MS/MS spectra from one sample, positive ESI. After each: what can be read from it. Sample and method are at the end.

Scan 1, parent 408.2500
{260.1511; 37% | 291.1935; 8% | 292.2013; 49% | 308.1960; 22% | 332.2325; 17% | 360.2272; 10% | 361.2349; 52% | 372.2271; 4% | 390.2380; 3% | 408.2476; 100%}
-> Formula candidates: C21H34N3O5+ 0.25. Observed at 7.1 min.

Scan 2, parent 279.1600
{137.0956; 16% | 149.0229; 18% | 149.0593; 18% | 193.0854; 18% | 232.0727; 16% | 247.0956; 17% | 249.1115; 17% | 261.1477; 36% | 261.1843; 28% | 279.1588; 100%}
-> Best ion formula, uncertain: C16H23O4+. Observed at 7.2 min.
Peak formulas, by exact mass: 137.0956 C9H13O+ loss of C7H10O3; 149.0229 C8H5O3+ loss of C8H18O; 149.0593 C9H9O2+ loss of C7H14O2; 193.0854 C11H13O3+ loss of C5H10O; 249.1115 C14H17O4+ loss of C2H6; 261.1477 C16H21O3+ loss of H2O; 279.1588 precursor

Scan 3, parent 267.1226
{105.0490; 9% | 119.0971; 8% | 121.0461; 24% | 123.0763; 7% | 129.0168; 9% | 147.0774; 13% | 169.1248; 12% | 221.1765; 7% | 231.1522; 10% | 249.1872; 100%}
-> Best ion formula, uncertain: C14H19O5+. This scan alone may not settle the call. Some main peaks are unassigned, so the spectrum may be mixed. Observed at 7.3 min.

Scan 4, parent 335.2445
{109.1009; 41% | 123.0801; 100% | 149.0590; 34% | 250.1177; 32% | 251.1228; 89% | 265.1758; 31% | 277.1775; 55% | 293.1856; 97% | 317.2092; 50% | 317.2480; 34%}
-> Small ions: 109.1009 C8H13+. Observed at 7.4 min.

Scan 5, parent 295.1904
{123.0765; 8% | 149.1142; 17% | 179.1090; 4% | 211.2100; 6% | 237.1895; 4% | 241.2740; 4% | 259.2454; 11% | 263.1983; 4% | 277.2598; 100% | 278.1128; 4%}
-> The ion is C17H27O4+. This scan alone may not settle the call. Some main peaks are unassigned, so the spectrum may be mixed. Observed at 7.4 min.

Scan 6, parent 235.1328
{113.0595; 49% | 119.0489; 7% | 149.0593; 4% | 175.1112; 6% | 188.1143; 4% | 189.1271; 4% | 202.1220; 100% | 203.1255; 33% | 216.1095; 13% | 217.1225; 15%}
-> Best ion formula, uncertain: C14H19O3+. This scan alone may not settle the call. Observed at 7.4 min.

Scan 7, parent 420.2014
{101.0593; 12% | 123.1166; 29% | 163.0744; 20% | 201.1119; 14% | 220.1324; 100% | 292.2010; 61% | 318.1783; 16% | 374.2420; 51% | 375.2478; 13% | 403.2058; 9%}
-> Small ions: 123.1166 C9H15+. Observed at 7.5 min.

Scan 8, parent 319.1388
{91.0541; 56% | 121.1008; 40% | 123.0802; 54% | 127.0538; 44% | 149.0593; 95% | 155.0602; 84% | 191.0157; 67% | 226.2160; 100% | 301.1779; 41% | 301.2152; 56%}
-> Small ions: 127.0538 C10H7+, 121.1008 C9H13+, 91.0541 C7H7+. Observed at 7.5 min.

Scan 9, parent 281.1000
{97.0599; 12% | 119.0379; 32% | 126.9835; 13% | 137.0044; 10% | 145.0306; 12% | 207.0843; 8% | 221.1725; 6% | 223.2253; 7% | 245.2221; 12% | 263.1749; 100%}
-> The ion is C14H17O6+. This scan alone may not settle the call. Some main peaks are unassigned, so the spectrum may be mixed. Observed at 8.1 min.

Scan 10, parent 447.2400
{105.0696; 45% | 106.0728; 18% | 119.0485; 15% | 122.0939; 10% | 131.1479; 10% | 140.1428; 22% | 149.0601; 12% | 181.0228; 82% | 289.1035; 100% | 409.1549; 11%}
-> Small ions: 140.1428 C9H18N+, 105.0696 C8H9+. Observed at 8.2 min.

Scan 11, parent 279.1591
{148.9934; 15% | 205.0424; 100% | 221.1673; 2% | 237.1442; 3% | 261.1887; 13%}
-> The ion is C16H23O4+. This scan alone may not settle the call. Some main peaks are unassigned, so the spectrum may be mixed. Observed at 8.3 min.

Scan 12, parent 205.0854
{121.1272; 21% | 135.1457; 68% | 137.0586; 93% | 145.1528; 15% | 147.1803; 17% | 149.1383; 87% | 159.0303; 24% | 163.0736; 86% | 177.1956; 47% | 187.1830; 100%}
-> The ion is C12H13O3+. This scan alone may not settle the call. Some main peaks are unassigned, so the spectrum may be mixed. Observed at 8.4 min.

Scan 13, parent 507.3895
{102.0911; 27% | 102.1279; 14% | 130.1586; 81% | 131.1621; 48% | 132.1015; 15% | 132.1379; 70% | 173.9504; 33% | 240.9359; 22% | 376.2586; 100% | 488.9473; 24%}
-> Best ion formula, uncertain: C28H51N4O4+. This scan alone may not settle the call. Observed at 8.4 min.
Peak formulas, by exact mass: 102.0911 C5H12NO+; 102.1279 C6H16N+; 130.1586 C8H20N+; 132.1015 C6H14NO2+; 132.1379 C7H18NO+; 376.2586 C21H34N3O3+ loss of C7H17NO

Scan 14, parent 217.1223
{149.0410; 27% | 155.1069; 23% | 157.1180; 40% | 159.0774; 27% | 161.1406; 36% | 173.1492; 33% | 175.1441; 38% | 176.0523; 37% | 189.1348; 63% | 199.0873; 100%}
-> The ion is C14H17O2+. This scan alone may not settle the call. Some main peaks are unassigned, so the spectrum may be mixed. Observed at 8.6 min.

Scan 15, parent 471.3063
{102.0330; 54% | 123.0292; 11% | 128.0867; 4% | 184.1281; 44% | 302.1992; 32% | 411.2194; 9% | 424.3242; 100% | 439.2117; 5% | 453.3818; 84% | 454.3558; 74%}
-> Best ion formula, uncertain: C24H43N2O7+. This scan alone may not settle the call. Some main peaks are unassigned, so the spectrum may be mixed. Observed at 8.8 min.

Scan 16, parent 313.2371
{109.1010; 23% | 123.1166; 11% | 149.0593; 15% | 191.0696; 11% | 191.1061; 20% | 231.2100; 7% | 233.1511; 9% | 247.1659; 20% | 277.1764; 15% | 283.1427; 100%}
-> Ion C18H33O4+, likely [M+H]+ of C18H32O4; structure open. Observed at 9.2 min.

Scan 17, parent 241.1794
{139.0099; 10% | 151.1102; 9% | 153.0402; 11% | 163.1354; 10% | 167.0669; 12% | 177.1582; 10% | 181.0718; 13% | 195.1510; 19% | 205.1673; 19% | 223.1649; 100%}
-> The ion is C14H25O3+. This scan alone may not settle the call. Observed at 9.4 min.

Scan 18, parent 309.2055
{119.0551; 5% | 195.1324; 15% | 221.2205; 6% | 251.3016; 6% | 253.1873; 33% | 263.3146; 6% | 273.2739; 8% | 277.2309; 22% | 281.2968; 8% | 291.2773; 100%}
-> The ion is C18H29O4+. This scan alone may not settle the call. Some main peaks are unassigned, so the spectrum may be mixed. Observed at 9.4 min.

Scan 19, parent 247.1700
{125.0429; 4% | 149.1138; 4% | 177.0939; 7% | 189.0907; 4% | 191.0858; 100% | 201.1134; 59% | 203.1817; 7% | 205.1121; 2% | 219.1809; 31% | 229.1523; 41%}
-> The ion is C16H23O2+. This scan alone may not settle the call. Some main peaks are unassigned, so the spectrum may be mixed. Observed at 9.5 min.

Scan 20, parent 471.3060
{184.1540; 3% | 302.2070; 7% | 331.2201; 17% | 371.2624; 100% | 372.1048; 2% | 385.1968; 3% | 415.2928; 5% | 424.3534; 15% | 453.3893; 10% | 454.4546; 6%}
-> Best ion formula, uncertain: C24H43N2O7+. This scan alone may not settle the call. Some main peaks are unassigned, so the spectrum may be mixed. Observed at 9.8 min.

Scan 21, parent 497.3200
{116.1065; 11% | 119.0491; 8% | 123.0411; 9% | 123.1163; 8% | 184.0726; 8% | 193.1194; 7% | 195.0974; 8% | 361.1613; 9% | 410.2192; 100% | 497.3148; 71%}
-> Small ions: 123.1163 C9H15+. Formula candidates: C26H45N2O7+ 0.11. Observed at 9.8 min.

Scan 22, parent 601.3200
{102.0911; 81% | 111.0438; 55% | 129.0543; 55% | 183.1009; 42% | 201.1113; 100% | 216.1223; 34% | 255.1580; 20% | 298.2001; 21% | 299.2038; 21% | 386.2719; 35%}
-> Likely (AA-BD)3 cyclic, O=C1CCCCC(=O)OCCCCOC(=O)CCCCC(=O)OCCCCOC(=O)CCCCC(=O)OCCCCO1 or a close isomer (C30H48O12, [M+H]+). Observed at 9.8 min.
Peak formulas, by exact mass: 111.0438 C6H7O2+; 129.0543 C6H9O3+; 183.1009 C10H15O3+; 201.1113 C10H17O4+; 255.1580 C14H23O4+
Candidates for C30H48O12 [M+H]+, with the chance of each: (AA-BD)3 cyclic, O=C1CCCCC(=O)OCCCCOC(=O)CCCCC(=O)OCCCCOC(=O)CCCCC(=O)OCCCCO1: 17%; not listed: 83%

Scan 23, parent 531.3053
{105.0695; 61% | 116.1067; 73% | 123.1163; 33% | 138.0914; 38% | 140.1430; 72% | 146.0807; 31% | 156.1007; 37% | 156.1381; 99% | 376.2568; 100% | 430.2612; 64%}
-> Small ions: 146.0807 C6H12NO3+, 140.1430 C9H18N+, 123.1163 C9H15+, 105.0695 C8H9+. Formula candidates: C29H43N2O7+ 0.09. Observed at 9.9 min.

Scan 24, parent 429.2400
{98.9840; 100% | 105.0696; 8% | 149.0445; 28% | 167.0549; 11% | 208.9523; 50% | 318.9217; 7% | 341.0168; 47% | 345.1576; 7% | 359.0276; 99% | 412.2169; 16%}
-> Reads as siloxane background ion. Observed at 9.9 min.

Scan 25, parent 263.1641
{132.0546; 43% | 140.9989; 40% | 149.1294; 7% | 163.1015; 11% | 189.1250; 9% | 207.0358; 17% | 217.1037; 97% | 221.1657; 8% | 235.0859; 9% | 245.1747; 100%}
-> The ion is C16H23O3+. This scan alone may not settle the call. Some main peaks are unassigned, so the spectrum may be mixed. Observed at 10.1 min.

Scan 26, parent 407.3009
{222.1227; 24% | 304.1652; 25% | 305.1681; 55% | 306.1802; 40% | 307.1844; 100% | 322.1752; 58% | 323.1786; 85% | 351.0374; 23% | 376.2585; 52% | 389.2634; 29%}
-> Neutral losses: CH5N to 376.2585. Observed at 10.1 min.

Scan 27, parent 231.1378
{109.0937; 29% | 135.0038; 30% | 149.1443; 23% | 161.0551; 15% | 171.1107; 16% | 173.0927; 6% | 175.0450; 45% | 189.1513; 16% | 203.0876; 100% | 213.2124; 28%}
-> The ion is C15H19O2+. This scan alone may not settle the call. Some main peaks are unassigned, so the spectrum may be mixed. Observed at 10.1 min.

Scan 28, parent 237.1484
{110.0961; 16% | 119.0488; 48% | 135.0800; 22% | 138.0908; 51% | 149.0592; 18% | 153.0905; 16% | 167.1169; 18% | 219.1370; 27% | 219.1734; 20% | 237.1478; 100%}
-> The ion is C14H21O3+. Observed at 10.1 min.
Peak formulas, by exact mass: 119.0488 C8H7O+ loss of C6H14O2; 135.0800 C9H11O+ loss of C5H10O2; 149.0592 C9H9O2+ loss of C5H12O; 153.0905 C9H13O2+ loss of C5H8O; 219.1370 C14H19O2+ loss of H2O; 237.1478 precursor

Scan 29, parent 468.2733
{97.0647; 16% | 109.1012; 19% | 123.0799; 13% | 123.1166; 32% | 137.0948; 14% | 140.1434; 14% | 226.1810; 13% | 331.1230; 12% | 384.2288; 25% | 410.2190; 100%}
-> Small ions: 140.1434 C9H18N+, 123.1166 C9H15+, 109.1012 C8H13+. Observed at 10.2 min.

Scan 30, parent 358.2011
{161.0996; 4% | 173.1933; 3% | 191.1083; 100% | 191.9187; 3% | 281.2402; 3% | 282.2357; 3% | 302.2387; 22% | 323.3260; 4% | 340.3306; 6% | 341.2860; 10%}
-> The ion is C21H28NO4+. This scan alone may not settle the call. Observed at 10.2 min.

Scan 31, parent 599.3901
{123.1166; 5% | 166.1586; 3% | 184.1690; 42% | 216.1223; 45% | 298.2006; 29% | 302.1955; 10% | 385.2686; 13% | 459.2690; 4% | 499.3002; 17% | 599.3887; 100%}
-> Small ions: 166.1586 C11H20N+, 123.1166 C9H15+. Observed at 10.3 min.

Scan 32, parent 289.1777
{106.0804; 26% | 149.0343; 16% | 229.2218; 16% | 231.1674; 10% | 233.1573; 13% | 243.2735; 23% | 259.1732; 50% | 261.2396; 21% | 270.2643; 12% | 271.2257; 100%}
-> Best ion formula, uncertain: C18H25O3+. This scan alone may not settle the call. Some main peaks are unassigned, so the spectrum may be mixed. Observed at 10.3 min.

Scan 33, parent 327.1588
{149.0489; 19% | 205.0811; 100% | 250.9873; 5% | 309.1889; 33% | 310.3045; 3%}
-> The ion is C20H23O4+. This scan alone may not settle the call. Some main peaks are unassigned, so the spectrum may be mixed. Observed at 10.4 min.

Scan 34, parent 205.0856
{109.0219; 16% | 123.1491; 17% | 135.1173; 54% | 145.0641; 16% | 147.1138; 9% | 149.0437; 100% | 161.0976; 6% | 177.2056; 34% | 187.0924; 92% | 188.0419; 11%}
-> Neutral losses: C2H4O2 to 145.0641. Observed at 10.5 min.

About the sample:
Source: Homo sapiens
MS platform: LTQ Orbitrap Velos
Method: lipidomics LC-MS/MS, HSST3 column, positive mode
Time: 48 h
Treatment: icMERS-CoV infection
Material: primary lung fibroblasts
Data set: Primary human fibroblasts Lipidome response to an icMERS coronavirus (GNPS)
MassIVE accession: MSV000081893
